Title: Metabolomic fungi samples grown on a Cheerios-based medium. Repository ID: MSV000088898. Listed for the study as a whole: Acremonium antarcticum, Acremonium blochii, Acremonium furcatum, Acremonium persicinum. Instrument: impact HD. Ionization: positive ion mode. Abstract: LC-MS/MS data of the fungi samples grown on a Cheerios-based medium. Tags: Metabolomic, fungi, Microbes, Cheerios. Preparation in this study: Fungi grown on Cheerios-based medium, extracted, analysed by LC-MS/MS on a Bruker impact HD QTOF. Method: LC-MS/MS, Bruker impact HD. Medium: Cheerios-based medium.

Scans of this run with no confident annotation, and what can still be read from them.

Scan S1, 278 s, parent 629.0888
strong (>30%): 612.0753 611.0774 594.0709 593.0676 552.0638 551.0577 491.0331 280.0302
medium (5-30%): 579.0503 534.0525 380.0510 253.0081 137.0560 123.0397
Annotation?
[M+Na]+ of C30H22O14; a weak lead is Xanthoepocin 130120, COC12OC1(C13OC1(OC)C(=O)c1cc4cc(C)oc(=O)c4c(O)c1C3O)C(O)c1c(cc3cc(C)oc(=O)c3c1O)C2=O or something close to it. Likely class: Naphthopyrans. This ion alone may not settle the call.

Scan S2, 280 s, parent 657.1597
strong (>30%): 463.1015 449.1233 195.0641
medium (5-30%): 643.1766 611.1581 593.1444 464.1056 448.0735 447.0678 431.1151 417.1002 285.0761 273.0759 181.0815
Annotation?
Peaks explained: 463.1015 C25H19O9+, 449.1233 C25H21O8+, 273.0759 C15H13O5+, 195.0641 C10H11O4+. Best ion formula, uncertain: C35H29O13+.

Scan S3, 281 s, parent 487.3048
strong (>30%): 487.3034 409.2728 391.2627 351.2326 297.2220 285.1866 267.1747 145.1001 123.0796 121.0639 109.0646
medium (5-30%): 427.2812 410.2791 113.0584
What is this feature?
Main product ions: 409.2728 C27H37O3+, 391.2627 C27H35O2+, 123.0796 C8H11O+, 121.0639 C8H9O+. Ion C29H43O6+, likely [M+H]+ of C29H42O6; structure open. Likely class: Steroids and steroid derivatives.

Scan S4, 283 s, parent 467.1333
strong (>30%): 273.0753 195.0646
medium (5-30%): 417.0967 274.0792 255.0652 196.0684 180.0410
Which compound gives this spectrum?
Ion C25H23O9+, likely [M+H]+ of C25H22O9; structure open.

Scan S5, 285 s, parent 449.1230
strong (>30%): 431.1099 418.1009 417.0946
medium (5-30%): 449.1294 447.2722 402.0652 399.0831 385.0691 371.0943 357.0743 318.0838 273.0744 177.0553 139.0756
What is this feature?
Fragments: 431.1099 C25H19O7+, 417.0946 C24H17O7+, 385.0691 C23H13O6+, 357.0743 C22H13O5+, 273.0744 C15H13O5+, 139.0756 C8H11O2+. Best ion formula, uncertain: C25H21O8+.

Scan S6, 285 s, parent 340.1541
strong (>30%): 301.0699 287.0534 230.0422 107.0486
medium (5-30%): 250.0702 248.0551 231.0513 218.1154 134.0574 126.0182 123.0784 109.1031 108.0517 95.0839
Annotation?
Main product ions: 218.1154 C13H16NO2+, 126.0182 C5H4NO3+, 107.0486 C7H7O+. Ion formula C20H22NO4+; adduct and structure open. Some main peaks are unassigned, so the spectrum may be mixed.

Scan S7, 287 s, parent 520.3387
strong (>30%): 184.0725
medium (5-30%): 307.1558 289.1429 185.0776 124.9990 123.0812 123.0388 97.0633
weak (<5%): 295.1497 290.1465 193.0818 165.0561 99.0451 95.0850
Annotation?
Main product ions: 184.0725 C5H15NO4P+, 124.9990 C2H6O4P+. Tentatively the lipid LPC 18:2 (C26H50NO7P, [M+H]+).

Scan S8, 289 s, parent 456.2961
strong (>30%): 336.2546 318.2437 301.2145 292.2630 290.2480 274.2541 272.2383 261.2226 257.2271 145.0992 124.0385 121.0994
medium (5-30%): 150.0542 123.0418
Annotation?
Fragment formulas: 292.2630 C19H34NO+, 290.2480 C19H32NO+, 150.0542 C8H8NO2+. Best ion formula, uncertain: C24H42NO7+.

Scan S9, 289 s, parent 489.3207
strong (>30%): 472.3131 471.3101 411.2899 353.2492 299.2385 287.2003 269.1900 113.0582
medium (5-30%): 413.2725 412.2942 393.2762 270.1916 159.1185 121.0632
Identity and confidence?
Mass differences fit H2O to 471.3101.

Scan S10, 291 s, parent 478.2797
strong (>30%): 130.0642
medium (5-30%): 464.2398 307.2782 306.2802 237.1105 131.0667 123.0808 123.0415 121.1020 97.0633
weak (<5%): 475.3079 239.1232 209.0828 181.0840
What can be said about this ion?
Best ion formula, uncertain: C24H41NNaO7+. This ion alone may not settle the call.

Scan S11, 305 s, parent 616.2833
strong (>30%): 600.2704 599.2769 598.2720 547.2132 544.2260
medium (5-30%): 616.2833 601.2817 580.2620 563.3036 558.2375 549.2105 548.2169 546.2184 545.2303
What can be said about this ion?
Formula candidates: C43H38NO3+ (76% of fragment height). Mass differences fit H2O to 598.2720.

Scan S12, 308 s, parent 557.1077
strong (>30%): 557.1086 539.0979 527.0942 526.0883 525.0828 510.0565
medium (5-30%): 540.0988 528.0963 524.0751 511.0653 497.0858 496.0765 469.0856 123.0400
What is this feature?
Fragment formulas: 511.0653 C28H15O10+, 497.0858 C28H17O9+. Best ion formula, uncertain: C30H21O11+.

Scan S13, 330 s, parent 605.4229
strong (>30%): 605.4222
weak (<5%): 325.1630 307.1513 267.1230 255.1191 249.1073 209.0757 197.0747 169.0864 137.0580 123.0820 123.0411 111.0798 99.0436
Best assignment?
Small ions: 99.0436 C5H7O2+.

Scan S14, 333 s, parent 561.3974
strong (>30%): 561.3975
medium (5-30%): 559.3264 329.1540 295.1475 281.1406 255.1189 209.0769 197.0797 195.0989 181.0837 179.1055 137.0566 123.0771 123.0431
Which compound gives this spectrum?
No annotation.

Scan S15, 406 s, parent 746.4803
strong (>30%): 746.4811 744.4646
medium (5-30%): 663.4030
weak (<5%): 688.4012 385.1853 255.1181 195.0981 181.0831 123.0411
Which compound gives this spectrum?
Formula candidates: C40H69NNaO10+ (96% of fragment height).

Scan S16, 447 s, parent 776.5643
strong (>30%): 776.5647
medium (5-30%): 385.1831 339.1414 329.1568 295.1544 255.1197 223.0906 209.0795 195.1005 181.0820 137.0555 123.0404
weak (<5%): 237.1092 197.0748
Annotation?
Likely the lipid HexCer 37:3;O3 (C43H79NO9, [M+Na]+). This ion alone may not settle the call.

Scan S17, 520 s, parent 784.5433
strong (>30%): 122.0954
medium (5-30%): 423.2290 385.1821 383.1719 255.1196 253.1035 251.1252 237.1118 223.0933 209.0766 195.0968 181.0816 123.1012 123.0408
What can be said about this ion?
Small ions: 122.0954 C8H12N+.
